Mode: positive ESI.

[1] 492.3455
big peaks (40-100%): 492.3456 [C25H51NO6P+ (precursor)]
mid-size peaks (10-40%): 155.0100 [C3H8O5P+], 320.3309 [C22H42N+]
small peaks (0-10%): 85.1021, 95.0823, 98.9865, 116.9975, 125.1284, 142.0197, 171.0076, 173.0223, 198.0595, 253.0453, 318.7440, 321.3142 [C22H41O+], 321.3352, 322.3399, 338.3433, 355.2887, 355.3213 [C22H43O3+], 393.2354, 403.1948, 418.3070 [C22H45NO4P+ (C3H6O2 lost)], 419.3033, 435.3012, 474.3303, 478.3786, 485.3505
Assignment: Tentatively the lipid LPE O-20:2 (C25H50NO6P, [M+H]+). Retention 8.9 min.

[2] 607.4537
big peaks (40-100%): 607.4534 [C34H64NaO7+ (precursor)]
mid-size peaks (10-40%): 337.2352
small peaks (0-10%): 103.0463, 111.1227, 163.1290, 165.0921, 166.0931, 184.0728, 191.0992, 216.0644, 229.0508, 262.2225, 279.0908, 280.2313, 293.2132, 298.2490, 338.2388, 377.7938, 389.6643, 424.7641, 429.3677 [C27H50NaO2+], 432.4057, 458.8330, 538.7138, 542.3680, 569.4629, 585.9863, 605.4255
Assignment: Best ion formula, uncertain: C34H64NaO7+. A better scan would help confirm this. Retention 8.8 min.

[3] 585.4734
big peaks (40-100%): 279.2321 [C18H31O2+], 297.2433, 315.2535 [C18H35O4+], 559.3309, 567.4632 [C34H63O6+ (H2O lost)]
mid-size peaks (10-40%): 109.0967, 135.1162 [C10H15+], 139.1119 [C9H15O+], 147.1174, 235.2033, 253.2160 [C16H29O2+], 261.2186, 271.2261 [C16H31O3+], 280.2340, 560.3333, 568.4636, 577.3412, 578.3382, 585.4672 [C34H65O7+ (precursor)]
small peaks (0-10%): 97.0996, 121.0991, 123.1156 [C9H15+], 133.1017 [C10H13+], 184.0728, 217.1920, 218.1953, 262.2272, 298.2444
Assignment: Best ion formula, uncertain: C34H65O7+. Retention 8.9 min.

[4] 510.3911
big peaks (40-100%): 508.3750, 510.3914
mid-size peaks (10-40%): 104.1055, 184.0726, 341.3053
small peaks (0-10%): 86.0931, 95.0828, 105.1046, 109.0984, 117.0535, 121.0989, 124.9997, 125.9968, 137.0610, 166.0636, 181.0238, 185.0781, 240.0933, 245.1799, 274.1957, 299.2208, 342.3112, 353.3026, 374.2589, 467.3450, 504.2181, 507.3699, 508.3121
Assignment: Ion formula C26H57NO6P+; adduct and structure open. A better scan would help confirm this. Retention 8.8 min.

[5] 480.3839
big peaks (40-100%): 439.3575 [C30H47O2+ (C2H3N lost)]
mid-size peaks (10-40%): 245.1900 [C17H25O+], 421.3470 [C30H45O+ (C2H5NO lost)], 440.3615
small peaks (0-10%): 95.0830, 109.0991, 119.0837, 133.1002 [C10H13+], 135.1165 [C10H15+], 139.1104 [C9H15O+], 147.1165 [C11H15+], 149.1317 [C11H17+], 155.0121, 159.1164 [C12H15+], 161.1310 [C12H17+], 173.1305, 177.1623, 187.1477 [C14H19+], 201.1622 [C15H21+], 219.1750, 227.1777 [C17H23+], 231.1775, 273.2202 [C19H29O+], 285.2210, 299.2391, 381.3153 [C27H41O+ (C5H9NO lost)], 409.3444 [C29H45O+ (C3H5NO lost)], 441.3667
Assignment: Best ion formula, uncertain: C32H50NO2+. This ion alone may not settle the call. Retention 8.9 min.

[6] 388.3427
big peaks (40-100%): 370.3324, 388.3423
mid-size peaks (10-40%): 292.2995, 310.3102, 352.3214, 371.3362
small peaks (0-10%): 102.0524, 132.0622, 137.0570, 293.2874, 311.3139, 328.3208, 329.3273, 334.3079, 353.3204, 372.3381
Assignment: Ion formula C22H46NO4+; adduct and structure open. A better scan would help confirm this. Retention 8.8 min.

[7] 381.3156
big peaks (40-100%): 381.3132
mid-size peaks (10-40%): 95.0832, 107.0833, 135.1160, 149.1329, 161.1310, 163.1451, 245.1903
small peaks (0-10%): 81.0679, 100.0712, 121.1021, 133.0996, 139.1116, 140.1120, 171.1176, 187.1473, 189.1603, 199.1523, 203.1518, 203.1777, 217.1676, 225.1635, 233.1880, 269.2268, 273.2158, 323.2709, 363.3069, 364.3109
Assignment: Best ion formula, uncertain: C27H41O+. Retention 8.9 min.

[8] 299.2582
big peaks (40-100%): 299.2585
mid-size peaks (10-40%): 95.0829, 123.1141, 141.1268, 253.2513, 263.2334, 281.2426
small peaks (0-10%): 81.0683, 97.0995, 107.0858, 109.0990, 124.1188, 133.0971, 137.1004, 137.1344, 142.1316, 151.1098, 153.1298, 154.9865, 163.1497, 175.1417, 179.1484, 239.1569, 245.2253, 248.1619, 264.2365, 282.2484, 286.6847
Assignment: Ion formula C18H35O3+; adduct and structure open. Retention 8.8 min.

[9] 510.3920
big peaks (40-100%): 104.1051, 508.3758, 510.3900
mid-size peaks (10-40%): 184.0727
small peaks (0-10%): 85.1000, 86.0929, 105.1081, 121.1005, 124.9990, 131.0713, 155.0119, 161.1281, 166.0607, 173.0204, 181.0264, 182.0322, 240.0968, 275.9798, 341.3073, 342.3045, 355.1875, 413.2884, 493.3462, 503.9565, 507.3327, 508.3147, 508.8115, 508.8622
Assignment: Ion formula C26H57NO6P+; adduct and structure open. Retention 8.8 min.

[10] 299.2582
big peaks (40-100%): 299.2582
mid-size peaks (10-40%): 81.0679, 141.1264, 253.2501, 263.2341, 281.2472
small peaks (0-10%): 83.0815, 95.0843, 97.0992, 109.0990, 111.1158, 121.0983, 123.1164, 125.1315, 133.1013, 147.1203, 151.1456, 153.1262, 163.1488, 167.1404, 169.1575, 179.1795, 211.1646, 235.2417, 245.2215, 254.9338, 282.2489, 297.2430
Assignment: Ion formula C18H35O3+; adduct and structure open. A better scan would help confirm this. Retention 8.8 min.

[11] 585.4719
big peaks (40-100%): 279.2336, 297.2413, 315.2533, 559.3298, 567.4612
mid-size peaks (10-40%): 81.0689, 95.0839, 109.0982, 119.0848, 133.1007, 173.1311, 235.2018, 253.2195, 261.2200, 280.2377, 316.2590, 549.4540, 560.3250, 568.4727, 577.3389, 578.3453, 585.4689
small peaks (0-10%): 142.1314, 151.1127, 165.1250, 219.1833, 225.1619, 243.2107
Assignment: Best ion formula, uncertain: C34H65O7+. A better scan would help confirm this. Retention 8.9 min.

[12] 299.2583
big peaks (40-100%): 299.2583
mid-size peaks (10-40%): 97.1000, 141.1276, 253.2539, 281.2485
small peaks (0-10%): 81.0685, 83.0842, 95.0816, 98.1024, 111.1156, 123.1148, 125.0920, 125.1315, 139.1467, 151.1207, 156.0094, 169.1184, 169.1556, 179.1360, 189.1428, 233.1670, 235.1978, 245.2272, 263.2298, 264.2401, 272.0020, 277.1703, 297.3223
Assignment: Ion formula C18H35O3+; adduct and structure open. Retention 8.8 min.

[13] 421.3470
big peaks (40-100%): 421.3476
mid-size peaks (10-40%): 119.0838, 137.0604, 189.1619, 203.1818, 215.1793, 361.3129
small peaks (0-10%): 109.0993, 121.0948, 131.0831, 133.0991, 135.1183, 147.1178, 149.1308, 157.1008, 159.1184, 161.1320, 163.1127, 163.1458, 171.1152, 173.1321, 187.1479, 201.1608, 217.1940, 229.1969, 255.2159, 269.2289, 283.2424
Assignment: Ion formula C30H45O+; adduct and structure open. A better scan would help confirm this. Retention 8.9 min.

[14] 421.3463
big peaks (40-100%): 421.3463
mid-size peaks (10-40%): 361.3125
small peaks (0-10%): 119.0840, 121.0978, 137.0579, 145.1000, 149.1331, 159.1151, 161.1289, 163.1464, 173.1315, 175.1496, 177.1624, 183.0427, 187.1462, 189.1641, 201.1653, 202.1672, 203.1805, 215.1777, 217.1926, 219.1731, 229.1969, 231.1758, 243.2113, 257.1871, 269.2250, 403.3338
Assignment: Ion formula C30H45O+; adduct and structure open. Retention 8.9 min.

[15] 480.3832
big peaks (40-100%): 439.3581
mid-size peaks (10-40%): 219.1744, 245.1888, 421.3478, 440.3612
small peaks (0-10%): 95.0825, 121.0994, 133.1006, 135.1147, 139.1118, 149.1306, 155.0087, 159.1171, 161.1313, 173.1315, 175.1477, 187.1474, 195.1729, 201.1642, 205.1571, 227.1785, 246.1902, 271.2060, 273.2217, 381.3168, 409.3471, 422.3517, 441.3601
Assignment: Best ion formula, uncertain: C32H50NO2+. This ion alone may not settle the call. Retention 8.9 min.

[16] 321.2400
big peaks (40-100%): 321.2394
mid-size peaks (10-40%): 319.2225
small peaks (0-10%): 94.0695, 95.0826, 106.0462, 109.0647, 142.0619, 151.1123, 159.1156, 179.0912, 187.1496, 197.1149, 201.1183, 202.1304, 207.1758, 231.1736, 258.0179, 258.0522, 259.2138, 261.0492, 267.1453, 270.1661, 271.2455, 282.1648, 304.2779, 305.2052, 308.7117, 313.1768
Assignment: Best ion formula, uncertain: C18H34NaO3+. Retention 8.8 min.

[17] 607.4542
big peaks (40-100%): 607.4532 [C34H64NaO7+ (precursor)]
mid-size peaks (10-40%): 337.2347
small peaks (0-10%): 165.0893, 293.2075 [C16H30NaO3+], 298.2443, 338.2384, 429.3792, 565.2794, 588.3839, 604.4454, 605.4573
Assignment: Best ion formula, uncertain: C34H64NaO7+. A better scan would help confirm this. Retention 8.9 min.

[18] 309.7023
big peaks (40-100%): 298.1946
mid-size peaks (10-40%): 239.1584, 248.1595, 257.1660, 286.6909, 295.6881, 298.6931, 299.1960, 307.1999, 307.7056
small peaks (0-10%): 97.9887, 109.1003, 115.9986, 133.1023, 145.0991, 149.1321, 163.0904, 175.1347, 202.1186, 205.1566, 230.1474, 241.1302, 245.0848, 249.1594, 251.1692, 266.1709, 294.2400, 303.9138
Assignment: Low-mass fragments fit 109.1003 C8H13+. No formula scored well. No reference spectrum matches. Retention 8.9 min.

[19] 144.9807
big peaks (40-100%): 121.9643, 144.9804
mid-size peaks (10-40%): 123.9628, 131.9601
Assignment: Likely inorganic or metal-containing ion. Retention 8.8 min.

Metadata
Species: Mus musculus
MS platform: maXis
Preparation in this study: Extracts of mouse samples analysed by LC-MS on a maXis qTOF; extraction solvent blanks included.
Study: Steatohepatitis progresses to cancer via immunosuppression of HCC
Tags: HCC, NAFLD, NASH
